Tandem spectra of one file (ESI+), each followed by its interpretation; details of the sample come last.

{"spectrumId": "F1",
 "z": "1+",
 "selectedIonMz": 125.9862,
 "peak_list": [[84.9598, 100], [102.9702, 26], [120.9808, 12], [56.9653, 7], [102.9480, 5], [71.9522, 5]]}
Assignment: Probably not a sample metabolite as such: calcium adduct ion, CaC3H4NO2+. It comes off at 3.7 min.

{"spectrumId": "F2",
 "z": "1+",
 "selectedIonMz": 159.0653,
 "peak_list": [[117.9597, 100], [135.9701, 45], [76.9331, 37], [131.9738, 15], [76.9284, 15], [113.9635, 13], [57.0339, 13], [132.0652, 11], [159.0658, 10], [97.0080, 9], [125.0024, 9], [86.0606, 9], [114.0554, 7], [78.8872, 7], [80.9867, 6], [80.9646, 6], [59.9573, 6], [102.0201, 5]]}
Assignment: Likely inorganic or metal-containing ion. It comes off at 3.7 min.

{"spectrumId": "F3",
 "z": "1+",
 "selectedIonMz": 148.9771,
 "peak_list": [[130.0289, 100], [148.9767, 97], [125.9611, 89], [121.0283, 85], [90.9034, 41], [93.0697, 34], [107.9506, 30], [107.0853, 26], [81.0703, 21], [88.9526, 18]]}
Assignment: Likely inorganic or metal-containing ion. It comes off at 3.7 min.

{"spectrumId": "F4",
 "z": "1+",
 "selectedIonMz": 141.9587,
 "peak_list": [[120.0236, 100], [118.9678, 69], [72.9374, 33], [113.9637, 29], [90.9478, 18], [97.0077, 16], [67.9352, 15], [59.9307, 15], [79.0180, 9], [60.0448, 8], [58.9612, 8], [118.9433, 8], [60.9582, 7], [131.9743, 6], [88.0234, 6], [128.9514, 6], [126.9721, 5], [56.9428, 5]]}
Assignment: Likely inorganic or metal-containing ion. It comes off at 3.7 min.

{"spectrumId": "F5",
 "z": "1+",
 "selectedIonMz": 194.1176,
 "peak_list": [[194.1174, 100, "precursor"], [135.0440, 64, "C8H7O2+ (loss of C3H9N)"], [58.0656, 19, "C3H8N+ (loss of C8H8O2)"], [71.9521, 11], [111.9683, 7], [130.9891, 5], [129.9788, 4], [107.0490, 3, "C7H7O+ (loss of C4H9NO)"], [136.0475, 3], [112.9785, 2], [70.9420, 2]]}
Assignment: C11H16NO2+; most likely C11H16NO2 as [M]+. No structure assigned. It comes off at 3.7 min.
Structure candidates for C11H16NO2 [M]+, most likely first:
- (4-carboxyphenyl)methyl-trimethylazanium, C[N+](C)(C)Cc1ccc(C(=O)O)cc1: 48%
- (3-carboxyphenyl)methyl-trimethylazanium, C[N+](C)(C)Cc1cccc(C(=O)O)c1: 3%
- none of these: 49%

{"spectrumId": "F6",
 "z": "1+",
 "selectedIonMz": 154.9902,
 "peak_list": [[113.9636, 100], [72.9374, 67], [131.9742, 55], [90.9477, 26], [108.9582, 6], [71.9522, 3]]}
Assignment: Likely inorganic or metal-containing ion. It comes off at 3.8 min.

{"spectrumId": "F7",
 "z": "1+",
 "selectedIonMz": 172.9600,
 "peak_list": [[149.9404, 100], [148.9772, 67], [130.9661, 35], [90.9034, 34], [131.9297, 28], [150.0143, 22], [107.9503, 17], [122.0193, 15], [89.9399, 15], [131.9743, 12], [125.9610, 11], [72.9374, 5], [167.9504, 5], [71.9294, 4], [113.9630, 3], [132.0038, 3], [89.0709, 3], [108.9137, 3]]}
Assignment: Likely inorganic or metal-containing ion. It comes off at 3.8 min.

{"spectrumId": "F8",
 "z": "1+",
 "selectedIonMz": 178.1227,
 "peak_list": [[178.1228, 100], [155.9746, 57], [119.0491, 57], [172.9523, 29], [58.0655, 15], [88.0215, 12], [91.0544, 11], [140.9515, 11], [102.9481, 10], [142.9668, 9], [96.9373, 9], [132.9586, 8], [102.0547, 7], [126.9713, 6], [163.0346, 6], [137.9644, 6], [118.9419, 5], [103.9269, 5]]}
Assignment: The ion is C11H16NO+. This scan alone may not settle the call. It comes off at 3.9 min.

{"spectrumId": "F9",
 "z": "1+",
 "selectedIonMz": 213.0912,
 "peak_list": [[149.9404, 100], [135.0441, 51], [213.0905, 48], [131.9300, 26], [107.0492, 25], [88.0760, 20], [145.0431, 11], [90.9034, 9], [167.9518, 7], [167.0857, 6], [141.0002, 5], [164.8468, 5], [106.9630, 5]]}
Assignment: The ion is C14H13O2+. Much of the strong signal is not assigned to this ion. It comes off at 3.9 min.

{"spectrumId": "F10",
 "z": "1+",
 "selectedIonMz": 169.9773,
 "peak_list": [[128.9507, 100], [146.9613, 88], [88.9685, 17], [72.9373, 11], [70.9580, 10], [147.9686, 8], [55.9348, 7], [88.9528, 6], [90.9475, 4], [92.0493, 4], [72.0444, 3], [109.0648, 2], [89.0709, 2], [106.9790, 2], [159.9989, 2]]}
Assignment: Likely inorganic or metal-containing ion. It comes off at 3.9 min.

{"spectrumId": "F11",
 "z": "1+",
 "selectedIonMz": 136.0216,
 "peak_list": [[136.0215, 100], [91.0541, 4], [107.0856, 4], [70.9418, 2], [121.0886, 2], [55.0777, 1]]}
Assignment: Tentative composition C7H6NS+. It comes off at 3.9 min.

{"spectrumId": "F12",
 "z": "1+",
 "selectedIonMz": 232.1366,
 "peak_list": [[128.1434, 100, "C8H18N+ (loss of C3H4O2S)"], [215.1104, 99, "C11H19O2S+ (loss of NH3)"], [232.1366, 63, "precursor"], [69.0701, 43, "C5H9+ (loss of C6H13NO2S)"], [87.0263, 42, "C4H7S+ (loss of C7H15NO2)"], [67.0545, 36, "C5H7+ (loss of C6H15NO2S)"], [186.1314, 34, "C10H20NS+ (loss of CH2O2)"], [109.1013, 26, "C8H13+ (loss of C3H9NO2S)"], [76.0217, 19, "C2H6NS+ (loss of C9H16O2)"], [101.0417, 19, "C5H9S+ (loss of C6H13NO2)"], [58.9954, 11, "C2H3S+ (loss of C9H19NO2)"], [167.9512, 10], [86.9899, 9, "C3H3OS+ (loss of C8H19NO)"], [143.0890, 7, "C8H15S+ (loss of C3H7NO2)"], [105.0003, 6, "C3H5O2S+ (loss of C8H17N)"], [169.1047, 6, "C10H17S+ (loss of CH5NO2)"], [55.0546, 6, "C4H7+ (loss of C7H15NO2S)"], [55.0184, 5, "C3H3O+ (loss of C8H19NOS)"]]}
Assignment: Likely 2-heptyl-1,3-thiazolidine-4-carboxylic acid, CCCCCCCC1NC(C(=O)O)CS1 (C11H21NO2S, [M+H]+). Likely class: Carboxylic acids and derivatives. It comes off at 3.9 min.
Structure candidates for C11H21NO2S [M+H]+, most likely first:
- 2-heptyl-1,3-thiazolidine-4-carboxylic acid, CCCCCCCC1NC(C(=O)O)CS1: 71%
- 2-heptan-3-yl-1,3-thiazolidine-4-carboxylic acid, CCCCC(CC)C1NC(C(=O)O)CS1: 3%
- none of these: 26%

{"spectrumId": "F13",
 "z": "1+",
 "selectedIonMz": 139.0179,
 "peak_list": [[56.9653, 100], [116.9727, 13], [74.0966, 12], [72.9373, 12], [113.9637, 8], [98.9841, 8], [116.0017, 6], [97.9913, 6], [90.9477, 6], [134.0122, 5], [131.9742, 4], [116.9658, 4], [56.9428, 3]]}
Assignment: Likely inorganic or metal-containing ion. It comes off at 4.0 min.

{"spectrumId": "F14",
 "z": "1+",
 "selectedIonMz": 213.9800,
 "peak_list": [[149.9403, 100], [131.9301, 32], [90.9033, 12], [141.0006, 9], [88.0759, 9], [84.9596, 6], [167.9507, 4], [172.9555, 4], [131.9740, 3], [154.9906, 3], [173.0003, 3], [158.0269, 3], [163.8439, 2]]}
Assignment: Likely inorganic or metal-containing ion. It comes off at 4.0 min.

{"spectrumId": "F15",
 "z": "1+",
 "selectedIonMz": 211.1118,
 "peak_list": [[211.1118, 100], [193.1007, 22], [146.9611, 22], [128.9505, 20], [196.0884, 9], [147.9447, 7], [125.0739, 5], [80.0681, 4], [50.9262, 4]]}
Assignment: The ion is C15H15O+. This scan alone may not settle the call. It comes off at 4.0 min.

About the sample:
Sample origin: Rattus norvegicus
Instrument: Q Exactive
Preparation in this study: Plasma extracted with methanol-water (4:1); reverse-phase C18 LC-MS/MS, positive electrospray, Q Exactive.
Strain: Sprague-Dawley
Material: blood plasma
Time: day 60
Extract: methanol-water (4:1)
Latitude and longitude as deposited: 40.10 N, 102.50 W
Treatment: control diet
Method: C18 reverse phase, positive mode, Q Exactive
Light cycle: circadian disruption
Title: ONR Primary - Rat - plasma
Keywords: GNPS, ONR, sleep, metabolomics
